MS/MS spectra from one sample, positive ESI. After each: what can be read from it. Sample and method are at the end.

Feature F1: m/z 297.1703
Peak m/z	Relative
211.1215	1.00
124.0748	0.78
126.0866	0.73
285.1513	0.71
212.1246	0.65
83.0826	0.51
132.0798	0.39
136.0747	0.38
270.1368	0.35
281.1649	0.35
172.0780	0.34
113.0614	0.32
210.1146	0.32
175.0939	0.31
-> Small ions: 132.0798 C9H10N+. Elutes at 4.1 min.

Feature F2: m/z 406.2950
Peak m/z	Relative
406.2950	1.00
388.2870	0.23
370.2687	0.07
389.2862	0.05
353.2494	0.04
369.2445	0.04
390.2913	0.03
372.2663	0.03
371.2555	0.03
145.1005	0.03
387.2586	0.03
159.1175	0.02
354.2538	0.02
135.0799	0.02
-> Composition C24H40NO4+; not identified further. Elutes at 4.1 min.

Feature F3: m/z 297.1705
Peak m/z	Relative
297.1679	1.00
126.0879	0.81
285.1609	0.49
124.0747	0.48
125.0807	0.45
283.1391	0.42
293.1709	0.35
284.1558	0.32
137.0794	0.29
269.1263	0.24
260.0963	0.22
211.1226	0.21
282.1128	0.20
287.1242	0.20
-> Ion formula probably C16H25O5+. This scan alone may not settle the call. Some main peaks are unassigned, so the spectrum may be mixed. Elutes at 4.1 min.

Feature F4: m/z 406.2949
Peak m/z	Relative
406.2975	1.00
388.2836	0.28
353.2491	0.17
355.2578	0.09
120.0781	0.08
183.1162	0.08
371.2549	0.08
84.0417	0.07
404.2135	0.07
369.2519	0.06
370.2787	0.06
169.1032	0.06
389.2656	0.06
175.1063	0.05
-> Precursor loses H2O to 388.2836. Elutes at 4.1 min.

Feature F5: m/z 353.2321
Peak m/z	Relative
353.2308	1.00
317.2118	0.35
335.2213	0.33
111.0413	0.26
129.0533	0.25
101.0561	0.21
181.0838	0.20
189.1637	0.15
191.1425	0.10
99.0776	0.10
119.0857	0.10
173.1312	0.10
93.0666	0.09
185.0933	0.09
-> Precursor loses H2O to 335.2213, 2 H2O to 317.2118. Composition C20H33O5+; not identified further. This scan alone may not settle the call. Estimated probability 0.92. Elutes at 4.2 min.
Candidates, with the chance of each: Prostaglandin H2, CCCCCC(O)C=CC1C2CC(OO2)C1CC=CCCCC(=O)O as [M+H]+, p=21%; CC1CCC2C(C)(CO)C(O)CCC2(C)C12CCC(CO)(CC(=O)O)O2 as [M+H-H2O]+, p=4%; other, p=75%

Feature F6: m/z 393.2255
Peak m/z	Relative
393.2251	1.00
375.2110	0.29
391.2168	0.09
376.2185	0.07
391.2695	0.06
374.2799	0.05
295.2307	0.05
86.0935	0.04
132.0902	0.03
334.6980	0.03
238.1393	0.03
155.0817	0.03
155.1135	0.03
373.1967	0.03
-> Tentatively 6-keto-PGF1a, CCCCCC(O)C=CC1C(O)CC(O)C1CC(=O)CCCCC(=O)O (C20H34O6, [M+Na]+). This scan alone may not settle the call. Estimated probability 0.53. Elutes at 4.2 min.
Candidates for C20H34O6 [M+Na]+, with the chance of each: 6-keto-PGF1a, CCCCCC(O)C=CC1C(O)CC(O)C1CC(=O)CCCCC(=O)O, p=53%; other, p=47%

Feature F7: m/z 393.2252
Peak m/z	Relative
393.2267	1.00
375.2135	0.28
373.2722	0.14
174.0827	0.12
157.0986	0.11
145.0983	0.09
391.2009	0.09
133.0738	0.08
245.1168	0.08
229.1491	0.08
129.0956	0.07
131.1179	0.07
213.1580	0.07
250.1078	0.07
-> Precursor loses H2O to 375.2135. Small ions: 131.1179 C6H15N2O+. Elutes at 4.2 min.

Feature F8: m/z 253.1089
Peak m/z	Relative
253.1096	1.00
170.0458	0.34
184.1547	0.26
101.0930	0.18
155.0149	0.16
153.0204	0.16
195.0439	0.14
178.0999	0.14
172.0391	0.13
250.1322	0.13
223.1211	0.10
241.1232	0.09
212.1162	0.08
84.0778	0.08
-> No annotation. Elutes at 4.3 min.

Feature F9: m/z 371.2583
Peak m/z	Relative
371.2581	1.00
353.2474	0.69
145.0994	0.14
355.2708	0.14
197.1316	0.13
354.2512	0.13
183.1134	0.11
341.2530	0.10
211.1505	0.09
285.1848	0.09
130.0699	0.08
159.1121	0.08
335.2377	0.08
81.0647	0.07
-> Precursor loses H2O to 353.2474, 2 H2O to 335.2377. Main product ions: 353.2474 C24H33O2+, 197.1316 C15H17+. Composition C24H35O3+; not identified further. Elutes at 4.3 min.

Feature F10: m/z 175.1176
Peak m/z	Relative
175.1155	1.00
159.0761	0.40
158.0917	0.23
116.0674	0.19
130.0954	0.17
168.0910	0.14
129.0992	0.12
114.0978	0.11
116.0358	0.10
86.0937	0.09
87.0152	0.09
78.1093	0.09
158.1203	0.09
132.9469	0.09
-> Precursor loses NH3 to 158.0917, CH3NO to 130.0954. Small ions: 158.0917 C6H12N3O2+. Elutes at 4.3 min.

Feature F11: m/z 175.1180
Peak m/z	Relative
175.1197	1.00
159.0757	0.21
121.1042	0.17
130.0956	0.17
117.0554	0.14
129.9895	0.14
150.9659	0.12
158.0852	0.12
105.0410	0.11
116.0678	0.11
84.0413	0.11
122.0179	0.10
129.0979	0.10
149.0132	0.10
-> Precursor loses CH3NO to 130.0956. Ion formula probably C6H15N4O2+. The call may need more than this one scan. Some main peaks are unassigned, so the spectrum may be mixed. Elutes at 4.3 min.

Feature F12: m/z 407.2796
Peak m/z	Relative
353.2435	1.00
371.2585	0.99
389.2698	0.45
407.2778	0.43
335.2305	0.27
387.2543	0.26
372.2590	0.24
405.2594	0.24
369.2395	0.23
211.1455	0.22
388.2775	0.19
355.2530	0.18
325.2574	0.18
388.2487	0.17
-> Precursor loses H2O to 389.2698, 2 H2O to 371.2585. Composition C24H39O5+; not identified further. This scan alone may not settle the call. Elutes at 4.3 min.

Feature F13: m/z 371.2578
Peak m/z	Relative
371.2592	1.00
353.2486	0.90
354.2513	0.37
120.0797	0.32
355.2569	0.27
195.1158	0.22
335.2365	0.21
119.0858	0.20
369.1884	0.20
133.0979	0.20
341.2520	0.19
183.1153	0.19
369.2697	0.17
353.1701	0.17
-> Precursor loses 2 H2O to 335.2365. Small ions: 120.0797 C8H10N+, 119.0858 C9H11+. Often a marker: 120.0797 (phenylalanine immonium); isomers are possible. Elutes at 4.3 min.

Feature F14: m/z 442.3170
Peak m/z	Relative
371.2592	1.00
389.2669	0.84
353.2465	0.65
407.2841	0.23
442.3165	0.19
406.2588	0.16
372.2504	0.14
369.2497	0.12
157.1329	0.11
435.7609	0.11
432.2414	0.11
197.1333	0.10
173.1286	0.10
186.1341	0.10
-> Ion formula probably C24H44NO6+. Elutes at 4.3 min.

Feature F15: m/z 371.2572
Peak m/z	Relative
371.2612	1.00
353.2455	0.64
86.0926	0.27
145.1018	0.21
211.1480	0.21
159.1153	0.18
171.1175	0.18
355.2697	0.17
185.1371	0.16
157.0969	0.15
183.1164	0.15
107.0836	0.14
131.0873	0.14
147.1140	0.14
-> Precursor loses H2O to 353.2455. Small ions: 159.1153 C12H15+. Elutes at 4.3 min.

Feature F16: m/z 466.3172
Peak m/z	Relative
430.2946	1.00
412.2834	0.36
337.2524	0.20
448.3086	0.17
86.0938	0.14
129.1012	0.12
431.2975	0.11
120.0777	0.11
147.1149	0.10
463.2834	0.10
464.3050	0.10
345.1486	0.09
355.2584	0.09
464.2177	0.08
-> Precursor loses 2 H2O to 430.2946, 3 H2O to 412.2834. Fragments: 430.2946 C26H40NO4+, 412.2834 C26H38NO3+. Likely formula C26H43NO6 ([M+H]+, ion C26H44NO6+). Likely class: Steroids and steroid derivatives. Estimated probability 0.78. Elutes at 4.4 min.

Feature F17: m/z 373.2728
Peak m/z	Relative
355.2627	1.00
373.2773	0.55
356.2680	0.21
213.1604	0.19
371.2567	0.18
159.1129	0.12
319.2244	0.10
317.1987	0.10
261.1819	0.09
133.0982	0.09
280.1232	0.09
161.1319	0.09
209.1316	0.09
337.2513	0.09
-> Precursor loses H2O to 355.2627. Ranked ion formulas (unconfirmed): C24H37O3+ 0.87. If C24H37O3+: peaks explained: 355.2627 C24H35O2+, 319.2244 C20H31O3+, 161.1319 C12H17+. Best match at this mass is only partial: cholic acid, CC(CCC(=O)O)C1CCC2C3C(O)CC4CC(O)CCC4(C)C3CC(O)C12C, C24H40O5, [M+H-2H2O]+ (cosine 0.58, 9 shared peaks). Elutes at 4.5 min.

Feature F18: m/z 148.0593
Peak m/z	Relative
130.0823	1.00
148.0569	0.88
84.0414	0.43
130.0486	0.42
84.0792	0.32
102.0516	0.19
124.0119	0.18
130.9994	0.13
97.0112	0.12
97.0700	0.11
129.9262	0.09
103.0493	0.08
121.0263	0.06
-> Precursor loses H2O to 130.0486. Small ions: 130.0486 C5H8NO3+, 103.0493 C3H7N2O2+. Elutes at 4.5 min.

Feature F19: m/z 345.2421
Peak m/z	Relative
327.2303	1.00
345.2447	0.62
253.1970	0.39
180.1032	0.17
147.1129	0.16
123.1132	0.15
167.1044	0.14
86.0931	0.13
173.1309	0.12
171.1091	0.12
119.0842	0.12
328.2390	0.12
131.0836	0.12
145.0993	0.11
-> Precursor loses H2O to 327.2303. Small ions: 119.0842 C9H11+. Elutes at 4.5 min.

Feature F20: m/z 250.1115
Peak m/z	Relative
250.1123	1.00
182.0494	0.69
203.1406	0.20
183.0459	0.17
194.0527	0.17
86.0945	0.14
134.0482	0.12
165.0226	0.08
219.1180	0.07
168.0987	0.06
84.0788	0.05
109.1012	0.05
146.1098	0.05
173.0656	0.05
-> Precursor loses C5H8 to 182.0494. Tentatively N-(3-methylbut-2-enyl)-2-methylsulfanyl-7H-purin-6-amine, CSc1nc(NCC=C(C)C)c2[nH]cnc2n1 (C11H15N5S, [M+H]+). This scan alone may not settle the call. Estimated probability 0.54. Elutes at 4.5 min.
Candidates for C11H15N5S [M+H]+, with the chance of each: N-(3-methylbut-2-enyl)-2-methylsulfanyl-7H-purin-6-amine, CSc1nc(NCC=C(C)C)c2[nH]cnc2n1, p=54%; other, p=46%

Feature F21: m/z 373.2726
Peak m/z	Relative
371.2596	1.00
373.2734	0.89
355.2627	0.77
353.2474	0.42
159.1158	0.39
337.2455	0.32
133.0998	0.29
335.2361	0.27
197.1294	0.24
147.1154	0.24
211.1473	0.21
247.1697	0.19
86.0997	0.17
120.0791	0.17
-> Precursor loses H2O to 355.2627. Small ions: 159.1158 C12H15+, 147.1154 C11H15+, 133.0998 C10H13+. Elutes at 4.5 min.

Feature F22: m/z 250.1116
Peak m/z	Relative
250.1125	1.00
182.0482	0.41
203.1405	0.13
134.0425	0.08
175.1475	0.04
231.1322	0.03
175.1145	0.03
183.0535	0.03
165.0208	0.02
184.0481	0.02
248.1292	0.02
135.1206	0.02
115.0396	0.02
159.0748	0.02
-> Precursor loses C5H8 to 182.0482. Tentatively N-(3-methylbut-2-enyl)-2-methylsulfanyl-7H-purin-6-amine, CSc1nc(NCC=C(C)C)c2[nH]cnc2n1 (C11H15N5S, [M+H]+). This scan alone may not settle the call. Estimated probability 0.56. Elutes at 4.5 min.
Candidates for C11H15N5S [M+H]+, with the chance of each: N-(3-methylbut-2-enyl)-2-methylsulfanyl-7H-purin-6-amine, CSc1nc(NCC=C(C)C)c2[nH]cnc2n1, p=56%; other, p=44%

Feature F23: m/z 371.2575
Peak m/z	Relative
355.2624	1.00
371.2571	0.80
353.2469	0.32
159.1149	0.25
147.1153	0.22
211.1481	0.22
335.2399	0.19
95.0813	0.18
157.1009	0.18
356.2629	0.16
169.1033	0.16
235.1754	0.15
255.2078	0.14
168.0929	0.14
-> Precursor loses H2O to 353.2469. Composition C24H35O3+; not identified further. Elutes at 4.5 min.

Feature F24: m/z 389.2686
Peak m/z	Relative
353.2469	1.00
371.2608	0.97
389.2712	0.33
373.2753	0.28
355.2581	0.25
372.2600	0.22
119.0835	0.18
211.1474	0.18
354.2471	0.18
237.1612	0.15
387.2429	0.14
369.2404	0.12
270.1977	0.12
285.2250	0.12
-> Precursor loses 2 H2O to 353.2469. Composition C24H37O4+; not identified further. Elutes at 4.6 min.

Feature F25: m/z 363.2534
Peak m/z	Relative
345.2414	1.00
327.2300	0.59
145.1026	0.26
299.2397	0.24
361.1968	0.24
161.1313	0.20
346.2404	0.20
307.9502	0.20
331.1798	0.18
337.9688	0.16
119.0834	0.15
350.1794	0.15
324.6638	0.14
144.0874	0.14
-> Precursor loses H2O to 345.2414. Composition C22H35O4+; not identified further. Some main peaks are unassigned, so the spectrum may be mixed. Elutes at 4.6 min.

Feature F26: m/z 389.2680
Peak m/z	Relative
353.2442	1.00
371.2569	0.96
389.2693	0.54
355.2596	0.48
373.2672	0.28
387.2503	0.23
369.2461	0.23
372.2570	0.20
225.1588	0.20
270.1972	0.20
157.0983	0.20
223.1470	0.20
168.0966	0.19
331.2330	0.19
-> Precursor loses H2O to 371.2569. Elutes at 4.6 min.

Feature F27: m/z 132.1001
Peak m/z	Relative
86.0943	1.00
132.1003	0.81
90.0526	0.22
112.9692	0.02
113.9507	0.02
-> Precursor loses C3H6 to 90.0526, CH2O2 to 86.0943. Elutes at 4.6 min.

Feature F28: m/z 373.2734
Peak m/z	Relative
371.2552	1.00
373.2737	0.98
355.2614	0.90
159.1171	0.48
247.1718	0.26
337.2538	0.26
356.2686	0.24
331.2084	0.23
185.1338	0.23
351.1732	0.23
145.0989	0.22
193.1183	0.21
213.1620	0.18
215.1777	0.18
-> Precursor loses H2O to 355.2614. Small ions: 159.1171 C12H15+. Elutes at 4.6 min.

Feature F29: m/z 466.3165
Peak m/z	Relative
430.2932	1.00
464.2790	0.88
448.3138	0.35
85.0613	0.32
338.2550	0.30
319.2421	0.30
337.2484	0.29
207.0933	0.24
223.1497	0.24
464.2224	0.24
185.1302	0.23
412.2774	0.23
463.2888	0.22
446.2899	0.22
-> Precursor loses 2 H2O to 430.2932. Ion formula probably C26H44NO6+. Elutes at 4.6 min.

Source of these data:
Organism: Mus musculus
Mass spectrometer: maXis
Preparation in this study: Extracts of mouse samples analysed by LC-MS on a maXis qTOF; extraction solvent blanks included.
Genotype: Iga knockout
Model: MUP-uPA
Dataset: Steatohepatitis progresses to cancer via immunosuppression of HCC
